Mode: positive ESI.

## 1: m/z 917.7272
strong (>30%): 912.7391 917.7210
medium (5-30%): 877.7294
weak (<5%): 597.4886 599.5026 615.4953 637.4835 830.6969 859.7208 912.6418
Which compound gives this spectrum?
Composition C57H98NaO7+; not identified further. This ion alone may not settle the call. tR 8.9 min.

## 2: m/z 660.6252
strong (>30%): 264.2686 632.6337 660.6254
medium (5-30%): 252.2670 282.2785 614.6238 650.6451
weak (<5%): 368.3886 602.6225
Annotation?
A weak lead: Cer 41:0;O2, C41H83NO3, [M+Na]+. This ion alone may not settle the call. tR 9.0 min.
Assigned peaks: m/z 660.6254 C41H83NNaO3+ (precursor); m/z 632.6337 C40H83NNaO2+; m/z 614.6238 C40H81NNaO+; m/z 282.2785 C18H36NO+; m/z 264.2686 C18H34N+

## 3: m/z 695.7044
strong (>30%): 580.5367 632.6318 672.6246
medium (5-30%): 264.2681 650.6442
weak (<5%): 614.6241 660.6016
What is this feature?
Tentative composition C44H91N2O3+. Much of the strong signal is not assigned to this ion. tR 9.0 min.

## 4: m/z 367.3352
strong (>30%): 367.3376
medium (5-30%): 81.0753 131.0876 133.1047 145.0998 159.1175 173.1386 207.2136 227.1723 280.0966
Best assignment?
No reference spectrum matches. Formula: undetermined. Fragments with one fitting formula: 159.1175 C12H15+. tR 9.0 min.

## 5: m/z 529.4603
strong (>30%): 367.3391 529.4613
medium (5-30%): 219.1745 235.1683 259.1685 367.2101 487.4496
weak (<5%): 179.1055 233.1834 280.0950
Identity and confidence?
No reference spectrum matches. Formula: undetermined. Mass differences fit C2H2O to 487.4496. tR 9.0 min.

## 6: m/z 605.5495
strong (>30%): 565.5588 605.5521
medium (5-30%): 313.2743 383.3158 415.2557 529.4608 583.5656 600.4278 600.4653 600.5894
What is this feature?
Composition C37H74NaO4+; not identified further. This ion alone may not settle the call. tR 9.0 min.

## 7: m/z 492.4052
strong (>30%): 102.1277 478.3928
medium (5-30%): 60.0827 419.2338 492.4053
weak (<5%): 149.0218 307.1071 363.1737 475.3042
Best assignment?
Tentative composition C30H54NO4+. A better scan would help confirm this. tR 9.1 min.

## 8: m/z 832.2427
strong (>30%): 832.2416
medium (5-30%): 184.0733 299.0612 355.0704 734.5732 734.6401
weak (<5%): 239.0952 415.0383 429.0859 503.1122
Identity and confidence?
Reads as siloxane background ion. tR 9.1 min.

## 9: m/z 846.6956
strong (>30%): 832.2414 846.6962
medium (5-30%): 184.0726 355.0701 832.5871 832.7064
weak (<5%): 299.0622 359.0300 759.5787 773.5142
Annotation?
Tentative composition C48H97NO8P+. tR 9.1 min.

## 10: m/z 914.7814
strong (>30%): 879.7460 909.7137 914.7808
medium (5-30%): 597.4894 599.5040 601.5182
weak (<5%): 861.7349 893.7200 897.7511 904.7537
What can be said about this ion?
Tentative composition C57H104NO7+. tR 9.1 min.
Assigned peaks: m/z 914.7808 C57H104NO7+ (precursor); m/z 879.7460 C57H99O6+; m/z 601.5182 C39H69O4+; m/z 599.5040 C39H67O4+; m/z 597.4894 C39H65O4+

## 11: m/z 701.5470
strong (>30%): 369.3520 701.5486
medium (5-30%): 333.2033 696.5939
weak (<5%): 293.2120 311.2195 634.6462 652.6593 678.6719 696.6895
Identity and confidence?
C45H74NaO4+; most likely C45H74O4 as [M+Na]+. No structure assigned. This ion alone may not settle the call. tR 9.1 min.
Assigned peaks: m/z 701.5486 C45H74NaO4+ (precursor); m/z 369.3520 C27H45+; m/z 333.2033 C18H30NaO4+; m/z 311.2195 C16H32NaO4+; m/z 293.2120 C18H29O3+

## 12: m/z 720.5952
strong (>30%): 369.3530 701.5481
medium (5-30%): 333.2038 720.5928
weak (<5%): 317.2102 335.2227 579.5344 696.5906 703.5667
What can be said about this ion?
Tentative composition C47H78NO4+. Much of the strong signal is not assigned to this ion. tR 9.1 min.

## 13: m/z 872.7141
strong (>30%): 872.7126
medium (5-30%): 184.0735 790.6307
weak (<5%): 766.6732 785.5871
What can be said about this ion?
C50H99NO8P+; most likely C50H98NO8P as [M+H]+. No structure assigned. tR 9.1 min.
Assigned peaks: m/z 872.7126 C50H99NO8P+ (precursor); m/z 790.6307 C44H89NO8P+; m/z 184.0735 C5H15NO4P+

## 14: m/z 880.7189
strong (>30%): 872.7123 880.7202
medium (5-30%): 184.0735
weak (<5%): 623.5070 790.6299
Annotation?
Tentative composition C52H99NO7P+. A better scan would help confirm this. tR 9.1 min.

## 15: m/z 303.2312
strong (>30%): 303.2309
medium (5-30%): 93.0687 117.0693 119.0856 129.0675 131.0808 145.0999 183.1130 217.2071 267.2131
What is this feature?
Tentative composition C20H31O2+. tR 9.3 min.

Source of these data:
Organism or sample type: Mus musculus
Preparation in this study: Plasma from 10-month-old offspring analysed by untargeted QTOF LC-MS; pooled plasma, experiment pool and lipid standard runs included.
This injection: treatment: maternal Western high-fat diet, no BPA; material: plasma; time: 10 months
Study: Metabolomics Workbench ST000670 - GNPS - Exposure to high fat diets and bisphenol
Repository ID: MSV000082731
